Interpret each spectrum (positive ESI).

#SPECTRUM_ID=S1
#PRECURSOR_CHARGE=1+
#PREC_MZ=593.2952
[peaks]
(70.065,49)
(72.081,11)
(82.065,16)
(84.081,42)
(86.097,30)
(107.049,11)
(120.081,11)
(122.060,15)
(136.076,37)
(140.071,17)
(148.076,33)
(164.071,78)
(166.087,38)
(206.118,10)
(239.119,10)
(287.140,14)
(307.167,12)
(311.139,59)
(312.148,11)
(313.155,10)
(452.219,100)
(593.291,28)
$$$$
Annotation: C32H41N4O7+; most likely C32H40N4O7 as [M+H]+. No structure assigned. Class: Tetrapyrroles and derivatives. Eluted at 4.3 min.
Peak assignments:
  70.065 C4H8N+
  72.081 C4H10N+
  82.065 C5H8N+
  84.081 C5H10N+
  86.097 C5H12N+
  107.049 C7H7O+
  120.081 C8H10N+
  122.060 C7H8NO+
  136.076 C8H10NO+
  140.071 C7H10NO2+
  148.076 C9H10NO+
  164.071 C9H10NO2+
  166.087 C9H12NO2+
  206.118 C12H16NO2+
  239.119 C15H15N2O+
  287.140 C16H19N2O3+
  307.167 C16H23N2O4+
  311.139 C18H19N2O3+
  312.148 C18H20N2O3+•
  313.155 C18H21N2O3+
  452.219 C25H30N3O5+

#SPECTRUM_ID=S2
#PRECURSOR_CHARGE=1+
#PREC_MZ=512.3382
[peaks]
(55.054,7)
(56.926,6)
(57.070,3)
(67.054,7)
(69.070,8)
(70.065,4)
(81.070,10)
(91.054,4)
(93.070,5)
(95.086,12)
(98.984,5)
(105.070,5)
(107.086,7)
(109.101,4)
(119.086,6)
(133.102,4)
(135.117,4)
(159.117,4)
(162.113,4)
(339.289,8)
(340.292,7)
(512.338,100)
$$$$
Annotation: Candidate ion formulas, none certain: C31H46NO5+ (85% of fragment height); C24H51NO8P+ (90% of fragment height). Assuming C31H46NO5+: fragment formulas: 339.289 C21H39O3+, 162.113 C7H16NO3+, 159.117 C12H15+, 135.117 C10H15+, 133.102 C10H13+, 119.086 C9H11+, 109.101 C8H13+, 107.086 C8H11+, 105.070 C8H9+, 95.086 C7H11+, 93.070 C7H9+, 91.054 C7H7+, 81.070 C6H9+, 70.065 C4H8N+, 69.070 C5H9+, 67.054 C5H7+, 57.070 C4H9+, 55.054 C4H7+. Eluted at 6.2 min.

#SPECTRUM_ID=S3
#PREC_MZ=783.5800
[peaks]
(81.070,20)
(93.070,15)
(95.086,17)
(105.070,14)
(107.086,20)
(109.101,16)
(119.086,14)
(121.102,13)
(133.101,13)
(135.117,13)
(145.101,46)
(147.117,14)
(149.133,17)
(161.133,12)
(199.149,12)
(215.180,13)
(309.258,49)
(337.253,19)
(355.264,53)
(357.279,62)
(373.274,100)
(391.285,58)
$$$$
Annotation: Low-mass fragments fit 161.133 C12H17+, 149.133 C11H17+, 147.117 C11H15+, 145.101 C11H13+, 135.117 C10H15+, 133.101 C10H13+, 119.086 C9H11+, 109.101 C8H13+, 107.086 C8H11+, 105.070 C8H9+, 95.086 C7H11+, 93.070 C7H9+, 81.070 C6H9+. Eluted at 6.8 min.

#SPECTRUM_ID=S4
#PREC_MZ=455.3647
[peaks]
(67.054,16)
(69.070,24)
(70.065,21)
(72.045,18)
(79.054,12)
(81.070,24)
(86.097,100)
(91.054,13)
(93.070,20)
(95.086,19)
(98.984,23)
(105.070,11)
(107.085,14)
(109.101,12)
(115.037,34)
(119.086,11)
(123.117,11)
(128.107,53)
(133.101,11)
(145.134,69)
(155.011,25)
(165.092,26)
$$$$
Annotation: C29H47N2O2+; most likely C29H46N2O2 as [M+H]+. No structure assigned. This scan alone may not settle the call. Eluted at 8.4 min.
Peak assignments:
  67.054 C5H7+
  69.070 C5H9+
  70.065 C4H8N+
  72.045 C3H6NO+
  79.054 C6H7+
  81.070 C6H9+
  86.097 C5H12N+
  91.054 C7H7+
  93.070 C7H9+
  95.086 C7H11+
  105.070 C8H9+
  107.085 C8H11+
  109.101 C8H13+
  119.086 C9H11+
  123.117 C9H15+
  128.107 C7H14NO+
  133.101 C10H13+
  145.134 C7H17N2O+
  165.092 C10H13O2+

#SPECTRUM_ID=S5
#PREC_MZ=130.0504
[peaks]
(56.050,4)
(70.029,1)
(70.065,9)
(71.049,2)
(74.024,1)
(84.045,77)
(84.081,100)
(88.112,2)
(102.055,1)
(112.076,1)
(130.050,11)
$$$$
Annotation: The ion is C5H8NO3+. May be an in-source fragment. Eluted at 1.2 min.

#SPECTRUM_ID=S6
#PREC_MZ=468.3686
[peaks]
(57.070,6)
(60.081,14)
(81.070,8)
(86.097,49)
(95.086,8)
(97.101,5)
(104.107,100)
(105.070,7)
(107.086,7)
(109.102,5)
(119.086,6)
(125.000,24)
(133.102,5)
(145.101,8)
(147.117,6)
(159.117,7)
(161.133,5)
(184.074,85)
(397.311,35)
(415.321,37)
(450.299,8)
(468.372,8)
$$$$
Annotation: Low-mass fragments fit 159.117 C12H15+, 147.117 C11H15+, 145.101 C11H13+, 133.102 C10H13+, 119.086 C9H11+, 107.086 C8H11+, 105.070 C8H9+, 104.107 C5H14NO+, 95.086 C7H11+, 86.097 C5H12N+, 81.070 C6H9+, 60.081 C3H10N+, 57.070 C4H9+. Eluted at 6.8 min.

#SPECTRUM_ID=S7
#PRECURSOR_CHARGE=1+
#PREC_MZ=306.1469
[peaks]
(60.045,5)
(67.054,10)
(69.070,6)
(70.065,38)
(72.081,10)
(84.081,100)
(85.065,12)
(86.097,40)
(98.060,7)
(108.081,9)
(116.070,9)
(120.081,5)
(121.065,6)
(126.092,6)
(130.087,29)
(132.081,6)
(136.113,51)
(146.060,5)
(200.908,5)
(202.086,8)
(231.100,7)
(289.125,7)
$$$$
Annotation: Candidate ion formulas, none certain: C13H25NO5P+ (93% of fragment height). Low-mass fragments fit 136.113 C9H14N+, 132.081 C9H10N+, 130.087 C6H12NO2+, 126.092 C7H12NO+, 120.081 C8H10N+, 116.070 C5H10NO2+, 108.081 C7H10N+, 86.097 C5H12N+, 84.081 C5H10N+, 72.081 C4H10N+, 70.065 C4H8N+, 69.070 C5H9+, 67.054 C5H7+. Eluted at 3.4 min.

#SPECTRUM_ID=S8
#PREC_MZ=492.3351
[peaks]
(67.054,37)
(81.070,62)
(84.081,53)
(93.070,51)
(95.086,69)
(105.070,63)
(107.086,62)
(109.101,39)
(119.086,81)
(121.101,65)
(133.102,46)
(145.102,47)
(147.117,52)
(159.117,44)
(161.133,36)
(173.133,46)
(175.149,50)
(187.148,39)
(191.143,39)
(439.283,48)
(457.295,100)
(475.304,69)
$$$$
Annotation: Best ion formula, uncertain: C28H46NO6+. Eluted at 5.9 min.
Peak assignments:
  67.054 C5H7+
  81.070 C6H9+
  84.081 C5H10N+
  93.070 C7H9+
  95.086 C7H11+
  105.070 C8H9+
  107.086 C8H11+
  109.101 C8H13+
  119.086 C9H11+
  133.102 C10H13+
  145.102 C11H13+
  147.117 C11H15+
  159.117 C12H15+
  161.133 C12H17+
  173.133 C13H17+
  175.149 C13H19+
  187.148 C14H19+
  191.143 C13H19O+
  457.295 C28H41O5+ (H2O + NH3 lost)
  475.304 C28H43O6+ (NH3 lost)

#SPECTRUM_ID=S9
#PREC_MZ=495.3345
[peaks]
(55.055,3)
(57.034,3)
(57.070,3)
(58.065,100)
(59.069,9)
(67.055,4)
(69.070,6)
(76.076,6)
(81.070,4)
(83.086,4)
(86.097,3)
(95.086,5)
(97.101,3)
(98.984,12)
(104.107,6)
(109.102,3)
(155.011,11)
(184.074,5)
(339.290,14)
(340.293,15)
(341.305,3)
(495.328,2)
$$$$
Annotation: Best ion formula, uncertain: C29H43N4O3+. The call may need more than this one scan. Eluted at 7.6 min.
Peak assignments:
  58.065 C3H8N+
  67.055 C5H7+
  69.070 C5H9+
  76.076 C3H10NO+
  81.070 C6H9+
  83.086 C6H11+
  95.086 C7H11+
  104.107 C5H14NO+
  339.290 C21H39O3+

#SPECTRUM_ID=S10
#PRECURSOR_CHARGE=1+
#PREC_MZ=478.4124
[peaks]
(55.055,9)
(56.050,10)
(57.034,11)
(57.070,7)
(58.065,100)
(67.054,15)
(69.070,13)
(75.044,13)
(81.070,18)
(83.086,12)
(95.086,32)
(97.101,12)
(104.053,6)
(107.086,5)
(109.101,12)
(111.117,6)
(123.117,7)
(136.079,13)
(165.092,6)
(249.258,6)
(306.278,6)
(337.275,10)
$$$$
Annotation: Candidate ion formulas, none certain: C26H56NO6+ (84% of fragment height). Assuming C26H56NO6+: fragments: 249.258 C18H33+, 165.092 C10H13O2+, 123.117 C9H15+, 111.117 C8H15+, 109.101 C8H13+, 107.086 C8H11+, 97.101 C7H13+, 95.086 C7H11+, 83.086 C6H11+, 81.070 C6H9+, 75.044 C3H7O2+, 69.070 C5H9+, 67.054 C5H7+, 57.070 C4H9+, 57.034 C3H5O+, 55.055 C4H7+. Eluted at 8.1 min.

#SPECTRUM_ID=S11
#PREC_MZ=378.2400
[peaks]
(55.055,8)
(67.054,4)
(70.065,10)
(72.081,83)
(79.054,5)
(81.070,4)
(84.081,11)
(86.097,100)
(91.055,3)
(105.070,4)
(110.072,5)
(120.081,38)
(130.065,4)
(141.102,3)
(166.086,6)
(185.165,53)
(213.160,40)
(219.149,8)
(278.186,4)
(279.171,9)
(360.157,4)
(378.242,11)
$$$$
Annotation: [M+H]+ of C20H31N3O4; a weak lead is Val-Phe-Ile, CCC(C)C(NC(=O)C(Cc1ccccc1)NC(=O)C(N)C(C)C)C(=O)O or something close to it. Class: Polypeptides. Eluted at 4.3 min.
Peak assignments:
  55.055 C4H7+
  67.054 C5H7+
  70.065 C4H8N+
  72.081 C4H10N+
  79.054 C6H7+
  81.070 C6H9+
  84.081 C5H10N+
  86.097 C5H12N+
  110.072 C5H8N3+
  120.081 C8H10N+
  166.086 C9H12NO2+
  185.165 C10H21N2O+
  213.160 C11H21N2O2+
  219.149 C13H19N2O+
  279.171 C15H23N2O3+ (C5H9NO lost)
  378.242 C20H32N3O4+ precursor

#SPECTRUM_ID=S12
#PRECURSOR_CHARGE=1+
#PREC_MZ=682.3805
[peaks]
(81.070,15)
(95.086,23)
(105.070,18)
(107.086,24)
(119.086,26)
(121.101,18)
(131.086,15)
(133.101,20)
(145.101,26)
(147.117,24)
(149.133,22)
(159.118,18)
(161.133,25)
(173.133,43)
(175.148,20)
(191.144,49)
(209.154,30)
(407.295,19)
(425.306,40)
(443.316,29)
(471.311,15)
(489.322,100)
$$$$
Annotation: C35H56NO12+; most likely C35H52O12 as [M+NH4]+. No structure assigned. Eluted at 5.0 min.
Peak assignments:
  81.070 C6H9+
  95.086 C7H11+
  105.070 C8H9+
  107.086 C8H11+
  119.086 C9H11+
  131.086 C10H11+
  133.101 C10H13+
  145.101 C11H13+
  147.117 C11H15+
  149.133 C11H17+
  159.118 C12H15+
  161.133 C12H17+
  173.133 C13H17+
  175.148 C13H19+
  191.144 C13H19O+
  209.154 C13H21O2+
  407.295 C28H39O2+
  425.306 C28H41O3+
  443.316 C28H43O4+
  471.311 C29H43O5+
  489.322 C29H45O6+

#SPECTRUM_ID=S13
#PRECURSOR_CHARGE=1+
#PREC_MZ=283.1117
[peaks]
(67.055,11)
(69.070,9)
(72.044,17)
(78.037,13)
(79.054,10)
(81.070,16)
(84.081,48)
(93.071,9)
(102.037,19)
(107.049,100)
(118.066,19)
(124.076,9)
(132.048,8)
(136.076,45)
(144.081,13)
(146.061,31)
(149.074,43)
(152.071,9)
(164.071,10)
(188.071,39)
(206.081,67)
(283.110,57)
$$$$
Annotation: Candidate ion formulas, none certain: C13H19N2O3S+ (100% of fragment height). Top candidate: [M+H]+ of C13H18N2O3S. Assuming C13H19N2O3S+: fragment formulas: 206.081 C11H12NO3+, 188.071 C11H10NO2+, 164.071 C9H10NO2+, 152.071 C8H10NO2+, 149.074 C5H13N2OS+, 146.061 C9H8NO+, 144.081 C10H10N+, 136.076 C8H10NO+, 132.048 C5H10NOS+, 124.076 C7H10NO+, 118.066 C8H8N+, 107.049 C7H7O+, 102.037 C4H8NS+, 93.071 C7H9+, 84.081 C5H10N+, 81.070 C6H9+, 79.054 C6H7+, 78.037 C2H8NS+, 72.044 C3H6NO+, 69.070 C5H9+, 67.055 C5H7+. Eluted at 4.4 min.

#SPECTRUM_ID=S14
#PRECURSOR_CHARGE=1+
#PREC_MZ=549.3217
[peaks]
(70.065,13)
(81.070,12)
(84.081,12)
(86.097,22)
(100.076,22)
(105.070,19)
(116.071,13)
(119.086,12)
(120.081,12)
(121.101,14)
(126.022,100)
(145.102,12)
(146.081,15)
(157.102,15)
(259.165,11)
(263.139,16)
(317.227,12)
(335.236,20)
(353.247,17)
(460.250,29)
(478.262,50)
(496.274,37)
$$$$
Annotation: C26H49N2O8S+; most likely C26H45NO8S as [M+NH4]+. No structure assigned. Class: Steroids and steroid derivatives. Eluted at 4.8 min.
Possible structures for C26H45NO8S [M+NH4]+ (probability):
  CC(CCC(=O)NCCS(=O)(=O)O)C1CCC2(O)C3C(O)CC4CC(O)CC(O)C4(C)C3CCC12C: 7%
  CC(CCC(=O)NCCS(=O)(=O)O)C1CCC2C3C(O)CC4C(O)C(O)CCC4(C)C3CC(O)C12C: 4%
  not listed: 89%
Peak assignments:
  70.065 C4H8N+
  81.070 C6H9+
  84.081 C5H10N+
  86.097 C5H12N+
  100.076 C5H10NO+
  105.070 C8H9+
  116.071 C5H10NO2+
  119.086 C9H11+
  120.081 C8H10N+
  126.022 C2H8NO3S+
  145.102 C11H13+
  146.081 C6H12NO3+
  157.102 C12H13+
  259.165 C12H23N2O4+
  263.139 C14H19N2O3+
  317.227 C16H33N2O2S+
  478.262 C26H40NO5S+ (H9NO3 lost)
  496.274 C26H42NO6S+ (2 H2O + NH3 lost)

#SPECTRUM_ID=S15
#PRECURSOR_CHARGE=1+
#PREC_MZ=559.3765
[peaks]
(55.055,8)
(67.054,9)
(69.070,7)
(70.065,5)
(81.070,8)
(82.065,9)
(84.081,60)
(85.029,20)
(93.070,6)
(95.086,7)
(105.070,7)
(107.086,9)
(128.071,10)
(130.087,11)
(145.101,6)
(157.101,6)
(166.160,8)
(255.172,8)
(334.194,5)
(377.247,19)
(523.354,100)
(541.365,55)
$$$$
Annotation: Best ion formula, uncertain: C32H51N2O6+. Eluted at 6.0 min.
Peak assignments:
  55.055 C4H7+
  67.054 C5H7+
  69.070 C5H9+
  70.065 C4H8N+
  81.070 C6H9+
  82.065 C5H8N+
  84.081 C5H10N+
  85.029 C4H5O2+
  93.070 C7H9+
  95.086 C7H11+
  105.070 C8H9+
  107.086 C8H11+
  128.071 C6H10NO2+
  130.087 C6H12NO2+
  145.101 C11H13+
  157.101 C12H13+
  166.160 C11H20N+
  255.172 C13H23N2O3+
  523.354 C32H47N2O4+ (2 H2O lost)
  541.365 C32H49N2O5+ (H2O lost)

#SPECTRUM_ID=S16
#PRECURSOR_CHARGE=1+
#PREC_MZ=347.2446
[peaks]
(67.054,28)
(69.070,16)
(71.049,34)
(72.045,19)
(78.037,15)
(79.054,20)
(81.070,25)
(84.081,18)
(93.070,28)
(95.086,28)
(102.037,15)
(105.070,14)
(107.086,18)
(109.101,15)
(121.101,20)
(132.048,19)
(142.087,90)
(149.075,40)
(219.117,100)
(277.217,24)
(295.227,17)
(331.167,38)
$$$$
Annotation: Low-mass fragments fit 142.087 C7H12NO2+, 109.101 C8H13+, 107.086 C8H11+, 105.070 C8H9+, 95.086 C7H11+, 93.070 C7H9+, 84.081 C5H10N+, 81.070 C6H9+, 79.054 C6H7+, 72.045 C3H6NO+, 71.049 C4H7O+, 69.070 C5H9+, 67.054 C5H7+. Eluted at 4.8 min.

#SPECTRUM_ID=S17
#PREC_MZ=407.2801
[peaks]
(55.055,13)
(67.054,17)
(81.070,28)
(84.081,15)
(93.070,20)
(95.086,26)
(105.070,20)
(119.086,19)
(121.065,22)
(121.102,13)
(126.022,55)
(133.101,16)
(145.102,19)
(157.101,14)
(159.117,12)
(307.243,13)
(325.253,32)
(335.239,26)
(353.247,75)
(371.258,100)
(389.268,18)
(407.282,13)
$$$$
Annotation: Mass differences fit H2O to 389.268, 2 H2O to 371.258, 3 H2O to 353.247. Low-mass fragments fit 159.117 C12H15+, 157.101 C12H13+, 145.102 C11H13+, 133.101 C10H13+, 121.065 C8H9O+, 119.086 C9H11+, 105.070 C8H9+, 95.086 C7H11+, 93.070 C7H9+, 84.081 C5H10N+, 81.070 C6H9+, 67.054 C5H7+, 55.055 C4H7+. Eluted at 6.7 min.

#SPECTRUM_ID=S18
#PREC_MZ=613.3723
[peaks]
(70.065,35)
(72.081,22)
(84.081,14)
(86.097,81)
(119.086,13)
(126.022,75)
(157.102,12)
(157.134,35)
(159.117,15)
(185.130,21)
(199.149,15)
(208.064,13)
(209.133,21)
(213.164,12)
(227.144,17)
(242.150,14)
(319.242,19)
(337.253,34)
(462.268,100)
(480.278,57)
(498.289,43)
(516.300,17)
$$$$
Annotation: Low-mass fragments fit 159.117 C12H15+, 157.102 C12H13+, 119.086 C9H11+, 86.097 C5H12N+, 84.081 C5H10N+, 72.081 C4H10N+, 70.065 C4H8N+. Eluted at 4.5 min.

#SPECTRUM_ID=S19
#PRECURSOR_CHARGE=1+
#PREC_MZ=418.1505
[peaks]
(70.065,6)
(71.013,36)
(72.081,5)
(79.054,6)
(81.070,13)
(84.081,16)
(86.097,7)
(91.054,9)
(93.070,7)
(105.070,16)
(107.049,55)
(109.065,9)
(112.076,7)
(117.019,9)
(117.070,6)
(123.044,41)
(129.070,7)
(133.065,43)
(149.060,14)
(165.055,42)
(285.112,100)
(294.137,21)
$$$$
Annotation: Candidate ion formulas, none certain: C21H24NO8+ (95% of fragment height). Assuming C21H24NO8+: fragment formulas: 285.112 C17H17O4+, 165.055 C9H9O3+, 149.060 C9H9O2+, 133.065 C9H9O+, 129.070 C10H9+, 123.044 C7H7O2+, 117.070 C9H9+, 117.019 C4H5O4+, 109.065 C7H9O+, 107.049 C7H7O+, 105.070 C8H9+, 93.070 C7H9+, 91.054 C7H7+, 81.070 C6H9+, 79.054 C6H7+, 71.013 C3H3O2+. Eluted at 4.6 min.

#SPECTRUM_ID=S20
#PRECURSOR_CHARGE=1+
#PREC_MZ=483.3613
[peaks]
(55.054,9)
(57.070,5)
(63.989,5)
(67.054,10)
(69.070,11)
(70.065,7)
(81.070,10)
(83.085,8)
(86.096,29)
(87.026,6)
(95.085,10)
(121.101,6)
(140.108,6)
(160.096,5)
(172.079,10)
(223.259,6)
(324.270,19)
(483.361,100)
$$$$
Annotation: C27H51N2O3S+; most likely C27H50N2O3S as [M+H]+. No structure assigned. Class: Carboxylic acids and derivatives. Eluted at 9.3 min.
Peak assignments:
  55.054 C4H7+
  57.070 C4H9+
  67.054 C5H7+
  69.070 C5H9+
  70.065 C4H8N+
  81.070 C6H9+
  83.085 C6H11+
  86.096 C5H12N+
  87.026 C4H7S+
  95.085 C7H11+
  140.108 C8H14NO+
  172.079 C8H14NOS+
  483.361 C27H51N2O3S+ precursor

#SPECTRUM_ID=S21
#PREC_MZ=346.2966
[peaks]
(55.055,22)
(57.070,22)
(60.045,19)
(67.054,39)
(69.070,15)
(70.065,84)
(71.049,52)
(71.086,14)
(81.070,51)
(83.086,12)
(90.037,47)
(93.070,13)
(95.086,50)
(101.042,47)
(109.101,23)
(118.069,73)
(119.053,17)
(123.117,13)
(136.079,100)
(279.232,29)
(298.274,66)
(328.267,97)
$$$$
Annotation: The ion is C19H40NO4+. This scan alone may not settle the call. Eluted at 8.0 min.
Peak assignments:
  55.055 C4H7+
  57.070 C4H9+
  67.054 C5H7+
  69.070 C5H9+
  71.049 C4H7O+
  71.086 C5H11+
  81.070 C6H9+
  83.086 C6H11+
  93.070 C7H9+
  95.086 C7H11+
  109.101 C8H13+
  123.117 C9H15+
  279.232 C18H31O2+ (CH9NO2 lost)
  298.274 C18H36NO2+ (CH4O2 lost)

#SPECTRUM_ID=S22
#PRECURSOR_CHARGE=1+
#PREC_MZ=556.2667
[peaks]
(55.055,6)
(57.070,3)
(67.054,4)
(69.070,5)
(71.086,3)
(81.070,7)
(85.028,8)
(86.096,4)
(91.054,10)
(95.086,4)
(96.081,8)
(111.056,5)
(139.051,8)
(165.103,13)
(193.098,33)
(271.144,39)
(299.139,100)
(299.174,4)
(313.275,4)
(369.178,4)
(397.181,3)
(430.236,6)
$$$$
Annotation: Candidate ion formulas, none certain: C29H38N3O8+ (97% of fragment height). Low-mass fragments fit 139.051 C6H7N2O2+, 111.056 C5H7N2O+, 96.081 C6H10N+, 91.054 C7H7+, 85.028 C4H5O2+, 81.070 C6H9+, 55.055 C4H7+. Eluted at 6.5 min.

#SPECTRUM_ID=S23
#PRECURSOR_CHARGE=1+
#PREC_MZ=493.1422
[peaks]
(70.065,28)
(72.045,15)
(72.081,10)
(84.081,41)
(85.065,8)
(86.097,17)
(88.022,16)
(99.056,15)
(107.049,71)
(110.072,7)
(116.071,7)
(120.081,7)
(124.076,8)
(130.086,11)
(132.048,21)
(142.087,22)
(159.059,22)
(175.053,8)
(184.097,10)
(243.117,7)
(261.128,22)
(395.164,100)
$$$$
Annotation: C19H30N2O9PS+; most likely C19H29N2O9PS as [M+H]+. No structure assigned. Class: Carboxylic acids and derivatives. Eluted at 4.0 min.
Possible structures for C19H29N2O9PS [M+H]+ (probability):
  CC(C)(COP(=O)(O)O)C(O)C(=O)NCCC(=O)NCCSC(=O)Cc1ccc(O)cc1 (in silico): 19%
  not listed: 81%
Peak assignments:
  70.065 C4H8N+
  72.045 C3H6NO+
  72.081 C4H10N+
  84.081 C5H10N+
  85.065 C5H9O+
  86.097 C5H12N+
  88.022 C3H6NS+
  99.056 C4H7N2O+
  107.049 C7H7O+
  116.071 C5H10NO2+
  120.081 C8H10N+
  124.076 C7H10NO+
  130.086 C6H12NO2+
  132.048 C5H10NOS+
  142.087 C7H12NO2+
  159.059 C6H11N2OS+
  184.097 C9H14NO3+
  395.164 C19H27N2O5S+ (H3PO4 lost)

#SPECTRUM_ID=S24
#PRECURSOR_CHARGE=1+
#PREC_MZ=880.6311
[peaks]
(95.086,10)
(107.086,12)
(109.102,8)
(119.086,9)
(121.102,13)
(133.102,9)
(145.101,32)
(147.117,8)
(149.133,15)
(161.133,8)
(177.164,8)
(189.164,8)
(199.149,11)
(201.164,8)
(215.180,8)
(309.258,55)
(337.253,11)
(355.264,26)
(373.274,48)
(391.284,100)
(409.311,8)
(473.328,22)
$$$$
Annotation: Low-mass fragments fit 161.133 C12H17+, 149.133 C11H17+, 147.117 C11H15+, 145.101 C11H13+, 133.102 C10H13+, 119.086 C9H11+, 109.102 C8H13+, 107.086 C8H11+, 95.086 C7H11+. Eluted at 6.5 min.

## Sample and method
Organism: Mus musculus
MS platform: Q Exactive
Study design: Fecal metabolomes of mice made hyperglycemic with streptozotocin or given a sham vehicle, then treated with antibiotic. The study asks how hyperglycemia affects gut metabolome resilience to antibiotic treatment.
Method: Q Exactive
Strain: C57BL/6J
Material: feces
Project: Hyperglycemic Gut Antibiotic Resilience
MassIVE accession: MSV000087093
